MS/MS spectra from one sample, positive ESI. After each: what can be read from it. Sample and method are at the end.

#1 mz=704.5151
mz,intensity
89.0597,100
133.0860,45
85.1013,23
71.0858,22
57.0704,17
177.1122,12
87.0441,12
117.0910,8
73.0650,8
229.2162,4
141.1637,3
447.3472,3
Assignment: [M+NH4]+ of C34H70O13; a weak lead is CCCCCCCCCCOCCOCCOCCOCCOCCOCCOCCOCCOCCOCCOCCOCCO or something close to it. Estimated probability 0.58. Observed at 6.2 min.
Possible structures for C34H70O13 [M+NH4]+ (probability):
  CCCCCCCCCCOCCOCCOCCOCCOCCOCCOCCOCCOCCOCCOCCOCCO (58%)
  something else (42%)
Peak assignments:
  57.0704: C4H9+
  71.0858: C5H11+
  73.0650: C4H9O+
  85.1013: C6H13+
  87.0441: C4H7O2+
  89.0597: C4H9O2+
  117.0910: C6H13O2+
  177.1122: C8H17O4+

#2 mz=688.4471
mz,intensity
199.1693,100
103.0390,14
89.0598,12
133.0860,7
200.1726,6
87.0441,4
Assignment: Tentatively CCCCCCCCCC(=O)OCCOCCOCCOCCOCCOCCOCCOCCOCCOCCOCC(=O)O (C32H62O14, [M+NH4]+). Likely class: Carboxylic acids and derivatives. Estimated probability 0.50. Observed at 6.0 min.
Possible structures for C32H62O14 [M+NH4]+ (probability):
  CCCCCCCCCC(=O)OCCOCCOCCOCCOCCOCCOCCOCCOCCOCCOCC(=O)O (50%)
  CCCCCCCCCC(=O)OCCOC(=O)COCCOCCOCCOCCOCCOCCOCCOCCOCCO (in silico) (5%)
  something else (45%)
Peak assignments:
  87.0441: C4H7O2+
  89.0598: C4H9O2+
  103.0390: C4H7O3+
  199.1693: C12H23O2+

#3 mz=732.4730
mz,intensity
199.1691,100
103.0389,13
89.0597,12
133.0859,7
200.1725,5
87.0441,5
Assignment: Tentatively CCCCCCCCCC(=O)OCCOCCOCCOCCOCCOCCOCCOCCOCCOCCOCCOCC(=O)O (C34H66O15, [M+NH4]+). Estimated probability 0.56. Observed at 6.0 min.
Possible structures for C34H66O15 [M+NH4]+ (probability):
  CCCCCCCCCC(=O)OCCOCCOCCOCCOCCOCCOCCOCCOCCOCCOCCOCC(=O)O (56%)
  CCCCCCCCCC(=O)OCCOC(=O)COCCOCCOCCOCCOCCOCCOCCOCCOCCOCCO (in silico) (5%)
  something else (39%)
Peak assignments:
  87.0441: C4H7O2+
  89.0597: C4H9O2+
  103.0389: C4H7O3+
  199.1691: C12H23O2+

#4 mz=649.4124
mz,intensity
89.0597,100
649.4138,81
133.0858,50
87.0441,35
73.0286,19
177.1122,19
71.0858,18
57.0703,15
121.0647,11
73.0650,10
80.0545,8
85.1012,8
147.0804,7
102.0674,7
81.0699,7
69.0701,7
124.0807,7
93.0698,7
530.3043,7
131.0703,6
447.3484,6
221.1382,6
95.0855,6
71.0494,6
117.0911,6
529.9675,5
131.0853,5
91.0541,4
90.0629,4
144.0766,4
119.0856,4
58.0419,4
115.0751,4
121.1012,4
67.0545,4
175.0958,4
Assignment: Likely formula C31H62O12 ([M+Na]+, ion C31H62NaO12+). This ion alone may not settle the call. Estimated probability 0.83. Observed at 6.3 min.
Peak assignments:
  57.0703: C4H9+
  67.0545: C5H7+
  69.0701: C5H9+
  71.0494: C4H7O+
  71.0858: C5H11+
  73.0286: C3H5O2+
  73.0650: C4H9O+
  81.0699: C6H9+
  85.1012: C6H13+
  87.0441: C4H7O2+
  89.0597: C4H9O2+
  91.0541: C7H7+
  93.0698: C7H9+
  95.0855: C7H11+
  115.0751: C6H11O2+
  117.0911: C6H13O2+
  119.0856: C9H11+
  121.0647: C8H9O+
  121.1012: C9H13+
  131.0703: C6H11O3+
  131.0853: C10H11+
  147.0804: C10H11O+
  177.1122: C8H17O4+
  221.1382: C10H21O5+
  447.3484: C28H47O4+
  649.4138: precursor

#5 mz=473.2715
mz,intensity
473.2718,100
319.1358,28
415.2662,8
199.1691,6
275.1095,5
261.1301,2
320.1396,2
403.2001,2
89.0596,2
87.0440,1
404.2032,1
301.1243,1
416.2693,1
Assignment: Tentatively CCCCCCCCCC(=O)OCCOCCOCCOCCOCCOCC(=O)O (C22H42O9, [M+Na]+). Estimated probability 0.70. Observed at 5.9 min.
Possible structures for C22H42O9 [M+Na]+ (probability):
  CCCCCCCCCC(=O)OCCOCCOCCOCCOCCOCC(=O)O (70%)
  something else (30%)
Peak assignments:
  87.0440: C4H7O2+
  89.0596: C4H9O2+
  199.1691: C12H23O2+
  261.1301: C10H22NaO6+
  275.1095: C10H20NaO7+
  319.1358: C12H24NaO8+
  415.2662: C20H40NaO7+ loss of C2H2O2
  473.2718: precursor

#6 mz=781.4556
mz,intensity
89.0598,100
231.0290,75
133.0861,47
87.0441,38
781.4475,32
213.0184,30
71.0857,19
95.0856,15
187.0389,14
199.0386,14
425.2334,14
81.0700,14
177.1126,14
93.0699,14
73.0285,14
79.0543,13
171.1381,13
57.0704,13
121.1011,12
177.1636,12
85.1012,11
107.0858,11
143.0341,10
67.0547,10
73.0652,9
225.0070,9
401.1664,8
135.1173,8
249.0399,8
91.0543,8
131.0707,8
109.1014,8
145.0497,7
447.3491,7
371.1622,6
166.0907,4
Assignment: Likely formula C36H70O16 ([M+Na]+, ion C36H70NaO16+). This ion alone may not settle the call. Estimated probability 0.90. Observed at 6.0 min.
Peak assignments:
  57.0704: C4H9+
  67.0547: C5H7+
  71.0857: C5H11+
  73.0285: C3H5O2+
  73.0652: C4H9O+
  79.0543: C6H7+
  81.0700: C6H9+
  85.1012: C6H13+
  87.0441: C4H7O2+
  89.0598: C4H9O2+
  91.0543: C7H7+
  93.0699: C7H9+
  95.0856: C7H11+
  107.0858: C8H11+
  109.1014: C8H13+
  121.1011: C9H13+
  131.0707: C6H11O3+
  135.1173: C10H15+
  143.0341: C6H7O4+
  145.0497: C6H9O4+
  171.1381: C10H19O2+
  177.1126: C8H17O4+
  177.1636: C13H21+
  187.0389: C11H7O3+
  199.0386: C12H7O3+
  231.0290: C12H7O5+
  249.0399: C12H9O6+
  401.1664: C15H29O12+
  425.2334: C26H33O5+
  781.4475: precursor

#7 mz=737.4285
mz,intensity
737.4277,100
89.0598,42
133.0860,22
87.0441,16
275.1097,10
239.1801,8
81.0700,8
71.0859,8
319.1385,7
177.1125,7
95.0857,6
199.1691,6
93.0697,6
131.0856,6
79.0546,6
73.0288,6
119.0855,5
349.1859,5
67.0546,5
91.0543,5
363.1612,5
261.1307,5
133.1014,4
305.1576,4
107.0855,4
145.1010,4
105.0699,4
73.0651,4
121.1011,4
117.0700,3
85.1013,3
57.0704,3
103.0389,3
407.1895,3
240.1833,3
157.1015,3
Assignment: Tentatively CCCCCCCCCC(=O)OCCOCCOCCOCCOCCOCCOCCOCCOCCOCCOCCOCC(=O)O (C34H66O15, [M+Na]+). Likely class: Carboxylic acids and derivatives. This ion alone may not settle the call. Estimated probability 0.51. Observed at 6.0 min.
Peak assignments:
  57.0704: C4H9+
  67.0546: C5H7+
  71.0859: C5H11+
  73.0288: C3H5O2+
  73.0651: C4H9O+
  79.0546: C6H7+
  81.0700: C6H9+
  85.1013: C6H13+
  87.0441: C4H7O2+
  89.0598: C4H9O2+
  91.0543: C7H7+
  93.0697: C7H9+
  95.0857: C7H11+
  103.0389: C4H7O3+
  105.0699: C8H9+
  107.0855: C8H11+
  117.0700: C9H9+
  119.0855: C9H11+
  121.1011: C9H13+
  131.0856: C10H11+
  145.1010: C11H13+
  157.1015: C12H13+
  177.1125: C8H17O4+
  199.1691: C12H23O2+
  239.1801: C18H23+
  261.1307: C10H22NaO6+
  275.1097: C10H20NaO7+
  305.1576: C12H26NaO7+
  319.1385: C14H23O8+
  349.1859: C16H29O8+
  363.1612: C14H28NaO9+
  737.4277: precursor

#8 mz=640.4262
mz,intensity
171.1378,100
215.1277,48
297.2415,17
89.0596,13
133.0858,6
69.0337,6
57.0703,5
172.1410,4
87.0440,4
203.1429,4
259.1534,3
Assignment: Tentative composition C31H62NO12+. Estimated probability 0.56. Observed at 6.3 min.
Peak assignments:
  57.0703: C4H9+
  69.0337: C4H5O+
  87.0440: C4H7O2+
  89.0596: C4H9O2+
  171.1378: C10H19O2+
  215.1277: C11H19O4+
  297.2415: C18H33O3+

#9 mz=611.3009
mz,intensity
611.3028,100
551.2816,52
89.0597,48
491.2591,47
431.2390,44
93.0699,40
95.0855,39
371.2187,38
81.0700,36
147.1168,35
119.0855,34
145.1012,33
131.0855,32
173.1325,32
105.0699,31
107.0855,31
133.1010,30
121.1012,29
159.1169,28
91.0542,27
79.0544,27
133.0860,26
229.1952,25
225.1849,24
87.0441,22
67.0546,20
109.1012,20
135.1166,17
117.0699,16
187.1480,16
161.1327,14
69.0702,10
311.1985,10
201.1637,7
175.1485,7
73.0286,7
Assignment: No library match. Formula candidates: C26H47N2O14+ (score 0.12, explains 100%). Neutral losses: C2H4O2 to 551.2816, C6H12O6 to 431.2390. Small ions: 173.1325 C13H17+, 161.1327 C12H17+, 159.1169 C12H15+, 147.1168 C11H15+, 145.1012 C11H13+, 135.1166 C10H15+, 131.0855 C10H11+, 121.1012 C9H13+, 119.0855 C9H11+, 117.0699 C9H9+, 109.1012 C8H13+, 107.0855 C8H11+, 105.0699 C8H9+, 95.0855 C7H11+, 93.0699 C7H9+, 91.0542 C7H7+, 89.0597 C4H9O2+, 87.0441 C4H7O2+, 81.0700 C6H9+, 79.0544 C6H7+, 73.0286 C3H5O2+, 69.0702 C5H9+, 67.0546 C5H7+. Commonly read as 91.0542 (benzyl or tropylium), 89.0597 (polyethylene glycol unit), though other structures fit. Observed at 6.2 min.

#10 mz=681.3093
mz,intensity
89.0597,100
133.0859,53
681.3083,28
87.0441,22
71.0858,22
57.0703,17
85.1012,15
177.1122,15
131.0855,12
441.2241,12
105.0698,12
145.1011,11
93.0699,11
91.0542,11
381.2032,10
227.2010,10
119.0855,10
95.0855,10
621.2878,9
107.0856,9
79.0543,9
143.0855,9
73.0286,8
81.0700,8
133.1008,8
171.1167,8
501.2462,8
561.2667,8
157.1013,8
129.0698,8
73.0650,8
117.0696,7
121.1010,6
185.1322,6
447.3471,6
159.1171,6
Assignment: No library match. Formula candidates: C32H50NaO14+ (score 0.33, explains 100%). Small ions: 171.1167 C13H15+, 159.1171 C12H15+, 157.1013 C12H13+, 145.1011 C11H13+, 143.0855 C11H11+, 131.0855 C10H11+, 129.0698 C10H9+, 121.1010 C9H13+, 119.0855 C9H11+, 117.0696 C9H9+, 107.0856 C8H11+, 105.0698 C8H9+, 95.0855 C7H11+, 93.0699 C7H9+, 91.0542 C7H7+, 89.0597 C4H9O2+, 87.0441 C4H7O2+, 85.1012 C6H13+, 81.0700 C6H9+, 79.0543 C6H7+, 73.0650 C4H9O+, 73.0286 C3H5O2+, 71.0858 C5H11+, 57.0703 C4H9+. Commonly read as 89.0597 (polyethylene glycol unit), though other structures fit. Observed at 6.0 min.

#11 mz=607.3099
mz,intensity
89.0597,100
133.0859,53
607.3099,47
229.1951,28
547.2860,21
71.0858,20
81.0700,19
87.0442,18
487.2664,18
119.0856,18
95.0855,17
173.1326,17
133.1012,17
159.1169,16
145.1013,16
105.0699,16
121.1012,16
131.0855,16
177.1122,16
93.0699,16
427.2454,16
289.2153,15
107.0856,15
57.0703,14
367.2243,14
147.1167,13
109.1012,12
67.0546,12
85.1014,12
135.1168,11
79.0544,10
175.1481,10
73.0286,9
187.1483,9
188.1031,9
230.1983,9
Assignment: Tentative composition C30H48NaO11+. This ion alone may not settle the call. Estimated probability 0.62. Observed at 6.1 min.
Peak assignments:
  57.0703: C4H9+
  67.0546: C5H7+
  71.0858: C5H11+
  73.0286: C3H5O2+
  79.0544: C6H7+
  81.0700: C6H9+
  85.1014: C6H13+
  87.0442: C4H7O2+
  89.0597: C4H9O2+
  93.0699: C7H9+
  95.0855: C7H11+
  105.0699: C8H9+
  107.0856: C8H11+
  109.1012: C8H13+
  119.0856: C9H11+
  121.1012: C9H13+
  131.0855: C10H11+
  135.1168: C10H15+
  145.1013: C11H13+
  147.1167: C11H15+
  159.1169: C12H15+
  173.1326: C13H17+
  175.1481: C13H19+
  177.1122: C8H17O4+
  187.1483: C14H19+
  229.1951: C17H25+
  289.2153: C19H29O2+
  367.2243: C22H32NaO3+
  427.2454: C24H36NaO5+
  487.2664: C26H40NaO7+
  547.2860: C28H44NaO9+ loss of C2H4O2
  607.3099: precursor

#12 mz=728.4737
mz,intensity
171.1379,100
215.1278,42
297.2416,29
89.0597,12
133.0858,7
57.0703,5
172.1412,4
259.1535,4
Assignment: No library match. Formula candidates: C42H66NO9+ (score 0.58, explains 93%). Under C42H66NO9+: fragment formulas: 297.2416 C18H33O3+, 259.1535 C13H23O5+, 215.1278 C11H19O4+, 171.1379 C10H19O2+, 57.0703 C4H9+. Observed at 6.2 min.

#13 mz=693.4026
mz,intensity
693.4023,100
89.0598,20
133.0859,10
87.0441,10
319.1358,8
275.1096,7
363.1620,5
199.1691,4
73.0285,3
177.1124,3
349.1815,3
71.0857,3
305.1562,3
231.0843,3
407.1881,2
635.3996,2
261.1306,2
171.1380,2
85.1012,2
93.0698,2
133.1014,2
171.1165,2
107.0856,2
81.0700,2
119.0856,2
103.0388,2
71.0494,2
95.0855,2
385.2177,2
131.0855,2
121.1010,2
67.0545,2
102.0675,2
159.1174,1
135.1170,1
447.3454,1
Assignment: Tentatively CCCCCCCCCC(=O)OCCOCCOCCOCCOCCOCCOCCOCCOCCOCCOCC(=O)O (C32H62O14, [M+Na]+). Estimated probability 0.58. Observed at 6.0 min.
Possible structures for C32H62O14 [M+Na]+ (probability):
  CCCCCCCCCC(=O)OCCOCCOCCOCCOCCOCCOCCOCCOCCOCCOCC(=O)O (58%)
  something else (42%)
Peak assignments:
  67.0545: C5H7+
  71.0494: C4H7O+
  71.0857: C5H11+
  73.0285: C3H5O2+
  81.0700: C6H9+
  85.1012: C6H13+
  87.0441: C4H7O2+
  89.0598: C4H9O2+
  93.0698: C7H9+
  95.0855: C7H11+
  103.0388: C4H7O3+
  107.0856: C8H11+
  119.0856: C9H11+
  121.1010: C9H13+
  131.0855: C10H11+
  135.1170: C10H15+
  159.1174: C12H15+
  171.1165: C13H15+
  171.1380: C10H19O2+
  177.1124: C8H17O4+
  199.1691: C12H23O2+
  231.0843: C8H16NaO6+
  261.1306: C10H22NaO6+
  275.1096: C10H20NaO7+
  305.1562: C12H26NaO7+
  319.1358: C12H24NaO8+
  363.1620: C14H28NaO9+
  407.1881: C16H32NaO10+
  447.3454: C26H48NaO4+
  693.4023: precursor

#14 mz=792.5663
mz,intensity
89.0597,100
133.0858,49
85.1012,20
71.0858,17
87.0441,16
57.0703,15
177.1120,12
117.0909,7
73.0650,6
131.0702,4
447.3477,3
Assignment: Likely CCCCCCCCCCOCCOCCOCCOCCOCCOCCOCCOCCOCCOCCOCCOCCOCCOCCO or a close isomer (C38H78O15, [M+NH4]+). Estimated probability 0.71. Observed at 6.2 min.
Possible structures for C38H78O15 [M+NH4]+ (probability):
  CCCCCCCCCCOCCOCCOCCOCCOCCOCCOCCOCCOCCOCCOCCOCCOCCOCCO (71%)
  something else (29%)
Peak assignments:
  57.0703: C4H9+
  71.0858: C5H11+
  73.0650: C4H9O+
  85.1012: C6H13+
  87.0441: C4H7O2+
  89.0597: C4H9O2+
  117.0909: C6H13O2+
  177.1120: C8H17O4+

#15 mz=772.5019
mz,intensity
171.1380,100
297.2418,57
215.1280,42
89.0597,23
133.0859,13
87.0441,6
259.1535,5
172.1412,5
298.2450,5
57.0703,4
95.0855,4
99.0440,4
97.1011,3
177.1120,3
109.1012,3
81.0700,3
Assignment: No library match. No formula scored well. Small ions: 171.1380 C10H19O2+, 89.0597 C4H9O2+, 87.0441 C4H7O2+. Commonly read as 89.0597 (polyethylene glycol unit), though other structures fit. Observed at 6.2 min.

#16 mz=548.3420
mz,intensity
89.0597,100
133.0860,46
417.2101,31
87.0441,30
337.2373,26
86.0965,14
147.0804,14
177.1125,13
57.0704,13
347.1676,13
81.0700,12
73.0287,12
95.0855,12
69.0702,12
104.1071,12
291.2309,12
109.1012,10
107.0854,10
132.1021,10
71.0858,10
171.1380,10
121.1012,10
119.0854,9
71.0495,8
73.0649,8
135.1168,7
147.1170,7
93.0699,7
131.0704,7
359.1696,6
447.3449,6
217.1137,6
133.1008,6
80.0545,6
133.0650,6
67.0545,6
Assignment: Tentative composition C27H50NO10+. This scan alone may not settle the call. Estimated probability 0.77. Observed at 6.2 min.
Peak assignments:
  57.0704: C4H9+
  67.0545: C5H7+
  69.0702: C5H9+
  71.0495: C4H7O+
  71.0858: C5H11+
  73.0287: C3H5O2+
  73.0649: C4H9O+
  81.0700: C6H9+
  86.0965: C5H12N+
  87.0441: C4H7O2+
  89.0597: C4H9O2+
  93.0699: C7H9+
  95.0855: C7H11+
  104.1071: C5H14NO+
  107.0854: C8H11+
  109.1012: C8H13+
  119.0854: C9H11+
  121.1012: C9H13+
  131.0704: C6H11O3+
  132.1021: C6H14NO2+
  133.0650: C9H9O+
  135.1168: C10H15+
  147.0804: C10H11O+
  147.1170: C11H15+
  171.1380: C10H19O2+
  177.1125: C8H17O4+
  291.2309: C19H31O2+
  337.2373: C20H33O4+
  359.1696: C17H27O8+
  417.2101: C20H33O9+

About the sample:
Organism or sample type: Homo sapiens
MS platform: Q Exactive
Study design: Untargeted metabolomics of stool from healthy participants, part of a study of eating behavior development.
Sample: material: stool; extract: ethanol-water (9:1); clinical group: healthy; method: C18 RP-UHPLC, Q Exactive, positive mode
Title: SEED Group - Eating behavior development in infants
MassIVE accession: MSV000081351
